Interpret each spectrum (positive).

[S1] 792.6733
m=264.269;h=1000 C18H34N+,
m=252.270;h=118 C17H34N+,
m=282.280;h=115 C18H36NO+,
m=614.626;h=47 C42H80NO+
Best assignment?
Probably HexCer 42:2;O2, C48H91NO8, as [M+H-H2O]+. (p = 0.82). Elutes at 23.3 min.

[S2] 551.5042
m=551.505;h=1000 precursor,
m=95.086;h=540 C7H11+,
m=109.101;h=380 C8H13+,
m=123.117;h=236 C9H15+,
m=239.238;h=190 C16H31O+,
m=97.101;h=168 C7H13+,
m=137.133;h=115 C10H17+,
m=111.117;h=83 C8H15+,
m=211.207;h=74 C14H27O+,
m=495.268;h=59,
m=439.207;h=39,
m=221.227;h=36 C16H29+,
m=151.148;h=36 C11H19+,
m=267.269;h=35 C18H35O+,
m=165.164;h=24 C12H21+,
m=125.133;h=24 C9H17+
Annotation?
Ion formula C35H67O4+; adduct and structure open. Likely class: Glycerolipids. (p = 1.00). Elutes at 23.2 min.

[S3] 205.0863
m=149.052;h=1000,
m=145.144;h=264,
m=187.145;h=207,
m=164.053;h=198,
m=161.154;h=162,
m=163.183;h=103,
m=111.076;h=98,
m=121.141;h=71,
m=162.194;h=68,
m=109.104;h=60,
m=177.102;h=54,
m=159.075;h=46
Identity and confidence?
Best ion formula, uncertain: C12H13O3+. This scan alone may not settle the call. Much of the strong signal is not assigned to this ion. Elutes at 22.8 min.

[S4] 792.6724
m=612.632;h=1000 C39H82NO3+,
m=262.272;h=389,
m=630.625;h=354,
m=614.624;h=106 C42H80NO+
Which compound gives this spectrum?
A weak lead: HexCer 42:2;O2, C48H91NO8, [M+H-H2O]+. This scan alone may not settle the call. (p = 0.65). Elutes at 23.5 min.

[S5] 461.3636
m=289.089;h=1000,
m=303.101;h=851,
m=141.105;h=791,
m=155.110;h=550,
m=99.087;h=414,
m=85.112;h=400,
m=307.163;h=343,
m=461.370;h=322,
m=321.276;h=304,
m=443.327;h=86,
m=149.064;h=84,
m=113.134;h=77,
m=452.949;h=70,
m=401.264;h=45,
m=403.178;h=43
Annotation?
Ion formula C29H49O4+; adduct and structure open. This scan alone may not settle the call. Much of the strong signal is not assigned to this ion. Elutes at 23.0 min.

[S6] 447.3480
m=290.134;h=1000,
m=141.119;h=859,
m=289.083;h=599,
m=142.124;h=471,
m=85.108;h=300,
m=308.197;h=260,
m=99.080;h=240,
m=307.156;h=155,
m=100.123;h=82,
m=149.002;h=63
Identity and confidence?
Best ion formula, uncertain: C28H47O4+. Much of the strong signal is not assigned to this ion. Elutes at 22.9 min.

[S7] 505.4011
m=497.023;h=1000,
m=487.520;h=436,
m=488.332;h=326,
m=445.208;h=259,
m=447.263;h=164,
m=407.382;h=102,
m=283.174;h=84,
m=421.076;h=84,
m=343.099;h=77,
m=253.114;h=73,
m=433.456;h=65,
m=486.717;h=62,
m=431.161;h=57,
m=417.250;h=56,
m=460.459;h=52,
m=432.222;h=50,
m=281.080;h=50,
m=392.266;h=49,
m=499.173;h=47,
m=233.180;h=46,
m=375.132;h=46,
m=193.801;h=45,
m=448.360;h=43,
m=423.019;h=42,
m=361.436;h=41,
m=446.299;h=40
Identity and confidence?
Best ion formula, uncertain: C30H53N2O4+. This scan alone may not settle the call. Elutes at 22.9 min.

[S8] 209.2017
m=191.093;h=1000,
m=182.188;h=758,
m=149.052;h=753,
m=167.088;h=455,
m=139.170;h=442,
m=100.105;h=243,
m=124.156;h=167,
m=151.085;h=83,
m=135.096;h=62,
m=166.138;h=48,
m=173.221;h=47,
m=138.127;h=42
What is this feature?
Ion formula C13H25N2+; adduct and structure open. This scan alone may not settle the call. Elutes at 22.8 min.

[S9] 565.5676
m=310.312;h=1000 C20H40NO+,
m=282.280;h=979 C18H36NO+,
m=299.307;h=454 C18H39N2O+,
m=327.338;h=435 C20H43N2O+,
m=309.328;h=266 C20H41N2+,
m=281.297;h=265 C18H37N2+,
m=565.569;h=43 precursor
What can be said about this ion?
[M+H]+ of C36H72N2O2; probably N-[2-(hexadecanoylamino)ethyl]octadecanamide, CCCCCCCCCCCCCCCCCC(=O)NCCNC(=O)CCCCCCCCCCCCCCC or a near isomer. Likely class: Fatty Acyls. (p = 0.73). Elutes at 22.7 min.
Chance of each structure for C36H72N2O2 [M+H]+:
- N-[2-(hexadecanoylamino)ethyl]octadecanamide, CCCCCCCCCCCCCCCCCC(=O)NCCNC(=O)CCCCCCCCCCCCCCC, p=73%
- not listed, p=27%

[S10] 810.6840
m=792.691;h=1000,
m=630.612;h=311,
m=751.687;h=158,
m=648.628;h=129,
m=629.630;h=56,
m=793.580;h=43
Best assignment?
Best ion formula, uncertain: C48H92NO8+. This scan alone may not settle the call. Much of the strong signal is not assigned to this ion. Elutes at 23.3 min.

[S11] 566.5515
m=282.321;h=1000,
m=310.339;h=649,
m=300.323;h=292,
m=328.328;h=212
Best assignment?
Best ion formula, uncertain: C36H72NO3+. This scan alone may not settle the call. Much of the strong signal is not assigned to this ion. Elutes at 23.4 min.

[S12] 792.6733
m=612.605;h=1000,
m=264.232;h=404 C17H30NO+,
m=630.602;h=342 C45H76N+,
m=614.567;h=115 C41H74O3+•,
m=792.663;h=52
Annotation?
A weak lead: HexCer 42:2;O2, C48H91NO8, [M+H-H2O]+. (p = 0.69). Elutes at 23.3 min.

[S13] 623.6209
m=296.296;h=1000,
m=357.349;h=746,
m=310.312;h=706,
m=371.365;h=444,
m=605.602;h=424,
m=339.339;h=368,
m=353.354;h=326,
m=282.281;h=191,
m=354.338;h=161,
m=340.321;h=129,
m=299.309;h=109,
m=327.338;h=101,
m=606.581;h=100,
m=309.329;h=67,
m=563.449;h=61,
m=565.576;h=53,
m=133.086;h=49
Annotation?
Reads as inorganic or metal-containing ion. This scan alone may not settle the call. (p = 0.78). Elutes at 22.8 min.

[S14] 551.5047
m=551.506;h=1000 precursor,
m=95.086;h=594 C7H11+,
m=109.102;h=447 C8H13+,
m=123.117;h=272 C9H15+,
m=239.238;h=264 C16H31O+,
m=97.101;h=187 C7H13+,
m=137.133;h=139 C10H17+,
m=111.117;h=87 C8H15+,
m=211.207;h=59 C14H27O+,
m=221.228;h=56 C16H29+,
m=151.149;h=55 C11H19+,
m=96.089;h=38,
m=240.241;h=36,
m=125.133;h=35 C9H17+,
m=165.165;h=32 C12H21+,
m=110.105;h=31,
m=267.270;h=25 C18H35O+
What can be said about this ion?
Ion formula C35H67O4+; adduct and structure open. Likely class: Glycerolipids. (p = 1.00). Elutes at 23.0 min.

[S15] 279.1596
m=149.024;h=1000 C8H5O3+
Annotation?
Tentatively Dibutyl phthalate, CCCCOC(=O)c1ccccc1C(=O)OCCCC or a related isomer (C16H22O4, [M+H]+). Likely class: Benzene and substituted derivatives. (p = 0.52). Elutes at 23.6 min.
Chance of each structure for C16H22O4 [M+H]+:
- Dibutyl phthalate, CCCCOC(=O)c1ccccc1C(=O)OCCCC, p=52%
- Octyl hydrogen phthalate, CCCCCCCCOC(=O)c1ccccc1C(=O)O, p=6%
- Diisobutyl phthalate, CC(C)COC(=O)c1ccccc1C(=O)OCC(C)C, p=4%
- not listed, p=38%

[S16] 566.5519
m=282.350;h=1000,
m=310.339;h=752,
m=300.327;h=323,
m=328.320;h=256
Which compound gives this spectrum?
Best ion formula, uncertain: C36H72NO3+. Much of the strong signal is not assigned to this ion. Elutes at 23.3 min.

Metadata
Acquired on: LTQ Velos ETD
Method: lipidomics LC-MS/MS positive mode
Run type: pooled QC
Title: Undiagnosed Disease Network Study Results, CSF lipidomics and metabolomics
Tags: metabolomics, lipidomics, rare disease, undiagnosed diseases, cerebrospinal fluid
